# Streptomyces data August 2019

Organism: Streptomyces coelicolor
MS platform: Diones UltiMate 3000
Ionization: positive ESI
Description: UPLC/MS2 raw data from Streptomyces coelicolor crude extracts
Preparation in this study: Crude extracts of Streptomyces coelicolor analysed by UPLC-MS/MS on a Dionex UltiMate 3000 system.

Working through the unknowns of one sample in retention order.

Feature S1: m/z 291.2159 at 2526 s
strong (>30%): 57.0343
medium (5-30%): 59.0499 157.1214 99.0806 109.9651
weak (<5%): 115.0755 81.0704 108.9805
Tentatively C=CCOCC(C)OCC(C)OCC(C)OCC(C)O or a related isomer (C15H30O5, [M+H]+). Confidence 0.51.
Fragment ions: 157.1214 C9H17O2+ | 115.0755 C6H11O2+ | 99.0806 C6H11O+ | 81.0704 C6H9+ | 59.0499 C3H7O+ | 57.0343 C3H5O+
Possible structures for C15H30O5 [M+H]+ (probability): C=CCOCC(C)OCC(C)OCC(C)OCC(C)O: 0.40 | 2-[2-[2-(2-prop-2-enoxypropoxy)propoxy]propoxy]propan-1-ol, C=CCOC(C)COC(C)COC(C)COC(C)CO: 0.18 | other: 0.42

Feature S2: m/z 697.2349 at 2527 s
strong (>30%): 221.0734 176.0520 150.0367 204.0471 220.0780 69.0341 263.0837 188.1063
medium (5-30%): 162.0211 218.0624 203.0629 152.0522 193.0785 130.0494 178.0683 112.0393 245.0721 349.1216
By mass alone: 130.0494 C5H8NO3+, 112.0393 C5H6NO2+, 69.0341 C4H5O+.

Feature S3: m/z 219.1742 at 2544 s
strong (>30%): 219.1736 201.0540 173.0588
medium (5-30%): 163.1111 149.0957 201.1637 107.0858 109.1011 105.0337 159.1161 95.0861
C15H23O+; most likely C15H22O as [M+H]+. No structure assigned.

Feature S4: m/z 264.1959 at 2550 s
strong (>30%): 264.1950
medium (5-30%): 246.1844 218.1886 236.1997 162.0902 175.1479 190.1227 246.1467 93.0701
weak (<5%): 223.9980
C16H26NO2+; most likely C16H25NO2 as [M+H]+. No structure assigned. This scan alone may not settle the call. Confidence 0.83.
Fragment ions: 264.1950 precursor | 246.1844 C16H24NO+ (loss of H2O) | 236.1997 C15H26NO+ (loss of CO) | 218.1886 C15H24N+ (loss of CH2O2) | 190.1227 C12H16NO+ (loss of C4H10O) | 175.1479 C13H19+ (loss of C3H7NO2) | 162.0902 C10H12NO+ | 93.0701 C7H9+
Possible structures for C16H25NO2 [M+H]+ (probability): Fawcettimine, CC1CC2CC(=O)C3CCCN4CCCC23C4(O)C1: 0.16 | Lycodoline, CC1CC2CC(=O)C3CCCN4CCCC2(O)C34C1: 0.13 | CC1CC(O)C23CCCN4CCCC42C(=O)CC3C1: 0.04 | other: 0.67

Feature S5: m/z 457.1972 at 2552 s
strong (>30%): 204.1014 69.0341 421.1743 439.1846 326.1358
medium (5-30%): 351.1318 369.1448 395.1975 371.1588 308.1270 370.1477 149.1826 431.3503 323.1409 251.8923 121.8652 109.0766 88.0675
Losses from the precursor: H2O to 439.1846, 2 H2O to 421.1743. Ranked ion formulas (unconfirmed): C24H29N2O7+ 0.89. If right, neutral C24H28N2O7, [M+H]+. Assuming C24H29N2O7+: fragments: 439.1846 C24H27N2O6+, 421.1743 C24H25N2O5+, 395.1975 C23H27N2O4+, 371.1588 C20H23N2O5+, 369.1448 C20H21N2O5+, 351.1318 C20H19N2O4+, 308.1270 C19H18NO3+, 204.1014 C12H14NO2+, 109.0766 C6H9N2+, 69.0341 C4H5O+.

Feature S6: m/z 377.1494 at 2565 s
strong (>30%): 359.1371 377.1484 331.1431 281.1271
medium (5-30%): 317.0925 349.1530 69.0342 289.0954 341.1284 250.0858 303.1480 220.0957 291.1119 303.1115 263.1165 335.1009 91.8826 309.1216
C22H21N2O4+; most likely C22H20N2O4 as [M+H]+. No structure assigned. Confidence 0.74.
Fragment ions: 377.1484 precursor | 359.1371 C22H19N2O3+ (loss of H2O) | 349.1530 C21H21N2O3+ (loss of CO) | 341.1284 C22H17N2O2+ (loss of 2 H2O) | 335.1009 C19H15N2O4+ (loss of C3H6) | 331.1431 C21H19N2O2+ (loss of CH2O2) | 317.0925 C19H13N2O3+ (loss of C3H8O) | 309.1216 C18H17N2O3+ (loss of C4H4O) | 303.1480 C20H19N2O+ (loss of C2H2O3) | 303.1115 C19H15N2O2+ (loss of C3H6O2) | 291.1119 C18H15N2O2+ (loss of C4H6O2) | 289.0954 C18H13N2O2+ (loss of C4H8O2) | 281.1271 C17H17N2O2+ (loss of C5H4O2) | 263.1165 C17H15N2O+ | 250.0858 C16H12NO2+ | 220.0957 C12H14NO3+ | 69.0342 C4H5O+

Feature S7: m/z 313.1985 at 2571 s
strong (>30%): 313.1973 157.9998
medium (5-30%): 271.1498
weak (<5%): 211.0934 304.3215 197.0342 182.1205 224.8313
Composition C15H30NaO5+; not identified further. This ion alone may not settle the call.

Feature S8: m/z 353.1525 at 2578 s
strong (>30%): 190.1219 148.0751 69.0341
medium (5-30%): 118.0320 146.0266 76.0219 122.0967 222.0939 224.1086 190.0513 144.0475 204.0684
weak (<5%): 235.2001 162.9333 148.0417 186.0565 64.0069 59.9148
By mass alone: 122.0967 C8H12N+, 69.0341 C4H5O+. Ranked ion formulas (unconfirmed): C17H25N2O4S+ 0.25.

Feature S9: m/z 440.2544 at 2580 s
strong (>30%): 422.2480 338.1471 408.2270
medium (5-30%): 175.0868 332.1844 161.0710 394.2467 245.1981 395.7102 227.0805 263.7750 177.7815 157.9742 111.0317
Composition C25H34N3O4+; not identified further. Confidence 0.99.
Fragment ions: 408.2270 C24H30N3O3+ (loss of CH4O) | 394.2467 C24H32N3O2+ (loss of CH2O2) | 338.1471 C19H20N3O3+ | 332.1844 C19H26NO4+ | 227.0805 C13H11N2O2+ | 175.0868 C10H11N2O+ | 161.0710 C9H9N2O+ | 111.0317 C5H5NO2+•

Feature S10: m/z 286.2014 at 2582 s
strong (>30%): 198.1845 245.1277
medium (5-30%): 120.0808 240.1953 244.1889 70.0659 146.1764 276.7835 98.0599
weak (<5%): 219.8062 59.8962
Tentative composition C15H28NO4+. Class: Carboxylic acids and derivatives. Confidence 0.85.
Fragment ions: 244.1889 C13H26NO3+ (loss of C2H2O) | 240.1953 C14H26NO2+ (loss of CH2O2) | 198.1845 C12H24NO+ (loss of C3H4O3) | 120.0808 C8H10N+ | 98.0599 C5H8NO+ | 70.0659 C4H8N+

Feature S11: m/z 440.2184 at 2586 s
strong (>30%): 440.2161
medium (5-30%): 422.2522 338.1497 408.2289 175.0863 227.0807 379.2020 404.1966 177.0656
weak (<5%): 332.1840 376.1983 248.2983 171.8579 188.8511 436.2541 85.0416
Tentative composition C24H30N3O5+. This scan alone may not settle the call. Confidence 0.76.
Fragment ions: 440.2161 precursor | 404.1966 C24H26N3O3+ (loss of 2 H2O) | 379.2020 C23H27N2O3+ (loss of CH3NO2) | 376.1983 C20H28N2O5+• | 338.1497 C19H20N3O3+ | 332.1840 C19H26NO4+ | 227.0807 C13H11N2O2+ | 177.0656 C9H9N2O2+ | 175.0863 C10H11N2O+

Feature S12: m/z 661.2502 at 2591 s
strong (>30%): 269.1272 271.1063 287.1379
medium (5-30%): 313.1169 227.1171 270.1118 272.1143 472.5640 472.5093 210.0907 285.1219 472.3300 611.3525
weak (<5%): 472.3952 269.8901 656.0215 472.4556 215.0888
Ranked ion formulas (unconfirmed): C37H38N2NaO8+ 0.09.

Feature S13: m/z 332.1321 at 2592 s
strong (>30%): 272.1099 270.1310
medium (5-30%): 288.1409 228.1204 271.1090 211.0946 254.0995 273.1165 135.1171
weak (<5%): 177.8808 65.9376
Composition C17H19N2O5+; not identified further. The selected precursor is its M+1 isotope peak.

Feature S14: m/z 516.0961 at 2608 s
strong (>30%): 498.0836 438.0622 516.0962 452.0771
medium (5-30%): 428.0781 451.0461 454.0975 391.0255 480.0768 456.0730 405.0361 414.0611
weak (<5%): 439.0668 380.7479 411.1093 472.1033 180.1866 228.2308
Losses from the precursor: H2O to 498.0836, CH2O2 + H2O to 452.0771.

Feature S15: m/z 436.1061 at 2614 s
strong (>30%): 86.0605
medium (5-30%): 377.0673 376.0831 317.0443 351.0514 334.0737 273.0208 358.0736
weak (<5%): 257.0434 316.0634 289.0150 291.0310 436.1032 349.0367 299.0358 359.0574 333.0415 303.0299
Tentative composition C20H22NO8S+. Confidence 0.84.
Fragment ions: 436.1032 precursor | 377.0673 C18H17O7S+ (loss of C2H5NO) | 376.0831 C18H18NO6S+ (loss of C2H4O2) | 358.0736 C18H16NO5S+ (loss of C2H6O3) | 351.0514 C16H15O7S+ (loss of C4H7NO) | 334.0737 C16H16NO5S+ | 316.0634 C16H14NO4S+ | 273.0208 C14H9O4S+ | 257.0434 C14H9O5+ | 86.0605 C4H8NO+

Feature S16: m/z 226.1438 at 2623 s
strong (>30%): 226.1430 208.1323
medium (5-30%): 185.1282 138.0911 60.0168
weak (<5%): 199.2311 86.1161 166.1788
C12H20NO3+; most likely C12H19NO3 as [M+H]+. No structure assigned. This scan alone may not settle the call. Confidence 0.91.
Fragment ions: 226.1430 precursor | 208.1323 C12H18NO2+ (loss of H2O) | 138.0911 C8H12NO+ (loss of C4H8O2)

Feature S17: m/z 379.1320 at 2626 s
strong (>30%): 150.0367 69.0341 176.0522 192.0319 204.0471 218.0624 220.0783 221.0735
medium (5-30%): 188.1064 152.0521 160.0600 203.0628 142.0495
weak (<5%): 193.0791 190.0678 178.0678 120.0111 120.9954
Tentative composition C18H23N2O5S+. Confidence 0.64.
Fragment ions: 221.0735 C11H13N2OS+ | 220.0783 C12H14NOS+ | 218.0624 C12H12NOS+ | 204.0471 C11H10NOS+ | 203.0628 C11H11N2S+ | 193.0791 C10H13N2S+ | 192.0319 C6H10NO4S+ | 190.0678 C11H12NS+ | 188.1064 C12H14NO+ | 176.0522 C10H10NS+ | 160.0600 C6H10NO4+ | 152.0521 C8H10NS+ | 150.0367 C8H8NS+ | 142.0495 C6H8NO3+ | 69.0341 C4H5O+

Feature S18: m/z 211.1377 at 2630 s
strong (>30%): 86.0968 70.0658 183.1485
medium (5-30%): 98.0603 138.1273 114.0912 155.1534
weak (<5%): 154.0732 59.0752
By mass alone: 138.1273 C9H16N+.

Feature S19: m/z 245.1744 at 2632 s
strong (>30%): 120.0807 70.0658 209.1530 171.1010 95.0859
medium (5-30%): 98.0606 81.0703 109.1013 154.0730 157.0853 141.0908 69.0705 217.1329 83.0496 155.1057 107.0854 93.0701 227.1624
Losses from the precursor: 2 H2O to 209.1530. By mass alone: 120.0807 C8H10N+, 109.1013 C8H13+, 95.0859 C7H11+, 83.0496 C5H7O+, 81.0703 C6H9+, 70.0658 C4H8N+, 69.0705 C5H9+.

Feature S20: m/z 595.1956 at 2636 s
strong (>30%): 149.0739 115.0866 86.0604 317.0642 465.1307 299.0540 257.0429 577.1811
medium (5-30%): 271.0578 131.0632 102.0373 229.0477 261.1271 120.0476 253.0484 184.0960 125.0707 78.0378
C27H35N2O11S+; most likely C27H34N2O11S as [M+H]+. No structure assigned. Confidence 0.77.
Fragment ions: 577.1811 C27H33N2O10S+ (loss of H2O) | 184.0960 C9H14NO3+ | 149.0739 C5H13N2OS+ | 131.0632 C5H11N2S+ | 125.0707 C6H9N2O+ | 120.0476 C4H10NOS+ | 115.0866 C5H11N2O+ | 102.0373 C4H8NS+ | 86.0604 C4H8NO+ | 78.0378 C2H8NS+

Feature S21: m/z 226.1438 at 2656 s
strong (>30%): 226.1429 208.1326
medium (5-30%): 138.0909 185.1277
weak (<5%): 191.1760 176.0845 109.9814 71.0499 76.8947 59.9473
C12H20NO3+; most likely C12H19NO3 as [M+H]+. No structure assigned. This scan alone may not settle the call. Confidence 0.84.
Fragment ions: 226.1429 precursor | 208.1326 C12H18NO2+ (loss of H2O) | 138.0909 C8H12NO+ (loss of C4H8O2) | 71.0499 C4H7O+

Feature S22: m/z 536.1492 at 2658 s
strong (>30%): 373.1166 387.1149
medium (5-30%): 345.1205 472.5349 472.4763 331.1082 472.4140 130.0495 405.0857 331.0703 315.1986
Tentative composition C27H26N3O7S+. Confidence 0.68.
Fragment ions: 405.0857 C25H13N2O4+ | 387.1149 C23H19N2O2S+ | 373.1166 C22H17N2O4+ | 345.1205 C21H17N2O3+ | 331.0703 C19H11N2O4+ | 130.0495 C5H8NO3+

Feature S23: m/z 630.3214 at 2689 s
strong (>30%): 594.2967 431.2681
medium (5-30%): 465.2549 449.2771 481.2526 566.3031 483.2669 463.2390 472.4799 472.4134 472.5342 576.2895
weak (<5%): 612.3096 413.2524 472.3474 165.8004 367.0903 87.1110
Tentative composition C33H48N3O7S+. Confidence 0.68.
Fragment ions: 612.3096 C33H46N3O6S+ (loss of H2O) | 594.2967 C33H44N3O5S+ (loss of 2 H2O) | 576.2895 C33H42N3O4S+ (loss of 3 H2O) | 566.3031 C32H44N3O4S+ (loss of CH2O2 + H2O) | 483.2669 C28H39N2O3S+ | 481.2526 C28H37N2O3S+ | 449.2771 C28H37N2O3+ | 431.2681 C28H35N2O2+

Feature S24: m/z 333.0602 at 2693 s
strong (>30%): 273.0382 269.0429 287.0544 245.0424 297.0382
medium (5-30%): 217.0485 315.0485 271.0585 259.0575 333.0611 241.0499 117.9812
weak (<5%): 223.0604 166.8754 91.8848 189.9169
C16H13O8+; most likely C16H12O8 as [M+H]+. No structure assigned. Confidence 0.89.
Fragment ions: 333.0611 precursor | 315.0485 C16H11O7+ (loss of H2O) | 297.0382 C16H9O6+ (loss of 2 H2O) | 287.0544 C15H11O6+ (loss of CH2O2) | 273.0382 C14H9O6+ (loss of C2H4O2) | 271.0585 C15H11O5+ (loss of CH2O3) | 269.0429 C15H9O5+ (loss of CH2O2 + H2O) | 245.0424 C13H9O5+ (loss of C3H4O3) | 241.0499 C14H9O4+ (loss of C2H4O4) | 217.0485 C12H9O4+

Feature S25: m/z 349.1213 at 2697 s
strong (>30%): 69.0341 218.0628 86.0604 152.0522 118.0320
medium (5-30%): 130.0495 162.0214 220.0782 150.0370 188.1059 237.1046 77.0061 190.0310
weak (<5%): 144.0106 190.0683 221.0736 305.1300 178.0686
C17H21N2O4S+; most likely C17H20N2O4S as [M+H]+. No structure assigned. Confidence 0.77.
Fragment ions: 237.1046 C12H17N2OS+ | 221.0736 C11H13N2OS+ | 220.0782 C12H14NOS+ | 218.0628 C12H12NOS+ | 190.0683 C11H12NS+ | 190.0310 C10H8NOS+ | 188.1059 C12H14NO+ | 162.0214 C5H8NO3S+ | 152.0522 C8H10NS+ | 150.0370 C8H8NS+ | 144.0106 C5H6NO2S+ | 130.0495 C5H8NO3+ | 118.0320 C4H8NOS+ | 86.0604 C4H8NO+ | 77.0061 C2H5OS+ | 69.0341 C4H5O+
